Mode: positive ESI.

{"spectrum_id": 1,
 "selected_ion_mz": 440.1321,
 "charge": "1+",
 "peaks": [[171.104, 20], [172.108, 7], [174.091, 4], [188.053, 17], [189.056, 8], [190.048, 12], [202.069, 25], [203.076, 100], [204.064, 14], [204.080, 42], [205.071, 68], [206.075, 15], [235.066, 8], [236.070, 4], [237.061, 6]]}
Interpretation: Ranked ion formulas (unconfirmed): C15H26N3O10S+ 0.17. It comes off at 34.1 min.

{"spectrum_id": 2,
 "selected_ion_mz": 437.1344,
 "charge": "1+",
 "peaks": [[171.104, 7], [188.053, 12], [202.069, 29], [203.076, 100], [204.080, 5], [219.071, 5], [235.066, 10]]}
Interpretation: Likely formula C24H24N2O2S2 ([M+H]+, ion C24H25N2O2S2+). (p = 0.78). It comes off at 36.4 min.
Possible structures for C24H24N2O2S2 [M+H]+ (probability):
  0.15 CN(C)c1cccc2c(SS(=O)(=O)c3cccc4c(N(C)C)cccc34)cccc12 (in silico)
  0.85 something else
Peaks:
  m/z 188.053 C11H10NS+
  m/z 202.069 C12H12NS+

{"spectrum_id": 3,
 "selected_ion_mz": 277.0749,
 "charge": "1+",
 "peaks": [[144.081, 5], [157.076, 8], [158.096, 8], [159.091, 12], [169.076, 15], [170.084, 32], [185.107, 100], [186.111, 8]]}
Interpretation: Probably not a sample metabolite as such: calcium adduct ion, CaC14H13N4+. (p = 0.53). It comes off at 32.4 min.

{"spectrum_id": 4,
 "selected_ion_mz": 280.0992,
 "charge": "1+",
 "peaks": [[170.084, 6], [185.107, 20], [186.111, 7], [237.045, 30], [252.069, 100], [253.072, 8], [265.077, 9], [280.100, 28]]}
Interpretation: [M+H]+ of C14H17NO3S; best candidate, uncertain: ethyl 5-(dimethylamino)naphthalene-1-sulfonate, CCOS(=O)(=O)c1cccc2c(N(C)C)cccc12. (p = 0.64). It comes off at 33.1 min.
Possible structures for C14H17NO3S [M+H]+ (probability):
  0.64 ethyl 5-(dimethylamino)naphthalene-1-sulfonate, CCOS(=O)(=O)c1cccc2c(N(C)C)cccc12
  0.36 something else
Peaks:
  m/z 170.084 C8H12NO3+
  m/z 252.069 C12H14NO3S+ loss of C2H4
  m/z 280.100 C14H18NO3S+ (precursor)

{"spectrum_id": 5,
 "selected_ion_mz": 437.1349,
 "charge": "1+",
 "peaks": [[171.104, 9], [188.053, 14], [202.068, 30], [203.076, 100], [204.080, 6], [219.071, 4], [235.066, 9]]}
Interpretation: Likely formula C24H24N2O2S2 ([M+H]+, ion C24H25N2O2S2+). (p = 0.78). It comes off at 35.8 min.
Possible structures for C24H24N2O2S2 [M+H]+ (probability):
  0.15 CN(C)c1cccc2c(SS(=O)(=O)c3cccc4c(N(C)C)cccc34)cccc12 (in silico)
  0.85 something else
Peaks:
  m/z 188.053 C11H10NS+
  m/z 202.068 C12H12NS+

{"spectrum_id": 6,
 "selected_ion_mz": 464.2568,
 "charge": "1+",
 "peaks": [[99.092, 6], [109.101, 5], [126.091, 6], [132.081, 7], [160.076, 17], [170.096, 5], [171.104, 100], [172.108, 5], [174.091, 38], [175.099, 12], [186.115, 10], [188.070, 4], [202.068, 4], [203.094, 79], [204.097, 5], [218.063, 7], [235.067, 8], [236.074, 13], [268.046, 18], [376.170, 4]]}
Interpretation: By mass alone: 99.092 C5H11N2+. Ranked ion formulas (unconfirmed): C24H38N3O4S+ 0.13. It comes off at 33.1 min.

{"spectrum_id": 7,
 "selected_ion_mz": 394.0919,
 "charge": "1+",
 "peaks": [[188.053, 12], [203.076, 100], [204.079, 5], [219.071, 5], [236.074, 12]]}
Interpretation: Likely formula C22H19NO2S2 ([M+H]+, ion C22H20NO2S2+). (p = 0.77). It comes off at 31.7 min.
Peaks:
  m/z 188.053 C11H10NS+

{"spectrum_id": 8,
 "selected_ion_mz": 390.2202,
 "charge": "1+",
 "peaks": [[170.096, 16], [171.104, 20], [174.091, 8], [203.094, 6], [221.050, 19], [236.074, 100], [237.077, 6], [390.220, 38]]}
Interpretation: Likely formula C21H31N3O2S ([M+H]+, ion C21H32N3O2S+). (p = 0.80). It comes off at 31.2 min.
Possible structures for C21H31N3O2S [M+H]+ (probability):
  0.13 CCCCCCCCC=NNS(=O)(=O)c1cccc2c(N(C)C)cccc12 (in silico)
  0.87 something else
Peaks:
  m/z 170.096 C12H12N+
  m/z 390.220 C21H32N3O2S+ (precursor)

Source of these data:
Source given for the study: environmental samples
Run details: method: carbonyl derivatization
Project: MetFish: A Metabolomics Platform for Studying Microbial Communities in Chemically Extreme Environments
